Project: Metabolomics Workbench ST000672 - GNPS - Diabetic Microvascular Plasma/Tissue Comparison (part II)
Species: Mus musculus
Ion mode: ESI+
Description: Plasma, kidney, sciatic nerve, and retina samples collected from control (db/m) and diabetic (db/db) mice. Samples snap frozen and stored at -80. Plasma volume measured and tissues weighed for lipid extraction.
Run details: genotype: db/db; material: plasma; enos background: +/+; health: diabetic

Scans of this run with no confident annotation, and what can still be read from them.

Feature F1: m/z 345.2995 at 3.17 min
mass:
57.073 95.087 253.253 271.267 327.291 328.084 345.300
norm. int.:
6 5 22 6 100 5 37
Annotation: Tentatively the lipid MG 17:0 (C20H40O4, [M+H]+).
Peak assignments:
345.300 = C20H41O4+ precursor
327.291 = C20H39O3+ (H2O lost)
253.253 = C17H33O+ (C3H8O3 lost)
95.087 = C7H11+

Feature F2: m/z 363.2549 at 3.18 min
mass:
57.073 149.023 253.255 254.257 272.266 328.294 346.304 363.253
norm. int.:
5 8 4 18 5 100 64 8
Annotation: Ion formula probably C22H35O4+. Some main peaks are unassigned, so the spectrum may be mixed.

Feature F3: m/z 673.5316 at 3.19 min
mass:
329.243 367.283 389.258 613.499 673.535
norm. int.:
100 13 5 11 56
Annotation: Formula candidates: C37H74N2O6P+ (score 0.10, explains 100%).

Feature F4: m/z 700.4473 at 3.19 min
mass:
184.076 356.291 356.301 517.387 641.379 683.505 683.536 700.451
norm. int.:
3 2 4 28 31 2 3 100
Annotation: Likely the lipid PC 27:1;O (C35H68NO9P, [M+Na]+).
Peak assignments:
700.451 = C35H68NNaO9P+ precursor
641.379 = C32H59NaO9P+ (C3H9N lost)
184.076 = C12H10NO+

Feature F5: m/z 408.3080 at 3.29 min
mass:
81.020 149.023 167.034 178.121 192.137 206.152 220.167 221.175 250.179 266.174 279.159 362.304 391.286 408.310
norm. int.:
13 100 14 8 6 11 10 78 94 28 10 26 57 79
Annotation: Ion formula probably C24H42NO4+. A better scan would help confirm this.
Peak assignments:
408.310 = C24H42NO4+ precursor
391.286 = C24H39O4+ (NH3 lost)
362.304 = C23H40NO2+ (CH2O2 lost)
279.159 = C16H23O4+ (C8H19N lost)
221.175 = C11H25O4+ (C13H17N lost)
167.034 = C8H7O4+
149.023 = C8H5O3+

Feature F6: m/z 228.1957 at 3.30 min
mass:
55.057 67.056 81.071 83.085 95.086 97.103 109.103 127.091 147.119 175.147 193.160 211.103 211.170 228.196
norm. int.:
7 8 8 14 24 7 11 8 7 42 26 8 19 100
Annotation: Ion formula C13H26NO2+; adduct and structure open. A better scan would help confirm this.

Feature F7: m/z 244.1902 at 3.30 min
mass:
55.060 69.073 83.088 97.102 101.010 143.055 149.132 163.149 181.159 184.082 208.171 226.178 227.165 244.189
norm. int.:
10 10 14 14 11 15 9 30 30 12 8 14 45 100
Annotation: Formula candidates: C13H26NO3+ (score 0.92, explains 43%). The first would be C13H25NO3 as [M+H]+. Assuming C13H26NO3+: peaks explained: 227.165 C13H23O3+, 208.171 C13H22NO+, 181.159 C12H21O+, 163.149 C12H19+, 149.132 C11H17+, 97.102 C7H13+. Mass differences fit NH3 to 227.165, 2 H2O to 208.171.

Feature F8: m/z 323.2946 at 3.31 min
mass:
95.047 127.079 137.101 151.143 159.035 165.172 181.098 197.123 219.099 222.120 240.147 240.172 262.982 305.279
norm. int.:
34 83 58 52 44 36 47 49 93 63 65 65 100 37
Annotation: No confident match or formula.

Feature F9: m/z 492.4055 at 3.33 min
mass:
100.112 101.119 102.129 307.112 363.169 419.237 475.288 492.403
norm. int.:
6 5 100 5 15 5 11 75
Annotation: Formula candidates: C30H54NO4+ (score 0.39, explains 41%). Low-mass fragments fit 102.129 C6H16N+, 100.112 C6H14N+.

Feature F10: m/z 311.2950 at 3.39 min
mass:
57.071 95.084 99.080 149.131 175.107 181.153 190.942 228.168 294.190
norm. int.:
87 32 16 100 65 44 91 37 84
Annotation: Ion formula probably C20H39O2+.

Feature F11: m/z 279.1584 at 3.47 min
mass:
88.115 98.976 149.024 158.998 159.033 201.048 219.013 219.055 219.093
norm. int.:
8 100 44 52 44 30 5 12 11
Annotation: Ion formula probably C16H23O4+. Possibly formed in the source. Some main peaks are unassigned, so the spectrum may be mixed.

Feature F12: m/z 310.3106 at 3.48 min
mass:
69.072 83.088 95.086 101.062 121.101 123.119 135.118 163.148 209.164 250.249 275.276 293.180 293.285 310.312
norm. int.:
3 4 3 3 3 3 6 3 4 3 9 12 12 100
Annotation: Ion formula C20H40NO+; adduct and structure open.

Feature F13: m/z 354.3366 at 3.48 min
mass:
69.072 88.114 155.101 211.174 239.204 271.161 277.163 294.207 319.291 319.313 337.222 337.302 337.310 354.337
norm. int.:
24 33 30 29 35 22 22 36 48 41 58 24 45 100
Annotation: Ion formula probably C22H44NO2+.

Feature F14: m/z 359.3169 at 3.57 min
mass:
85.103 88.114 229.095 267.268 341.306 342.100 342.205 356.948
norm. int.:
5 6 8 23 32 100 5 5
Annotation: Ion formula C21H43O4+; adduct and structure open. Some main peaks are unassigned, so the spectrum may be mixed.

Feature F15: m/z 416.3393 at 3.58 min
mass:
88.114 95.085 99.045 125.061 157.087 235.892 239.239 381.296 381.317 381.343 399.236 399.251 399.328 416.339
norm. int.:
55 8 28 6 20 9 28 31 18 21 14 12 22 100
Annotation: Low-mass fragments fit 157.087 C8H13O3+, 125.061 C7H9O2+, 99.045 C5H7O2+, 95.085 C7H11+.
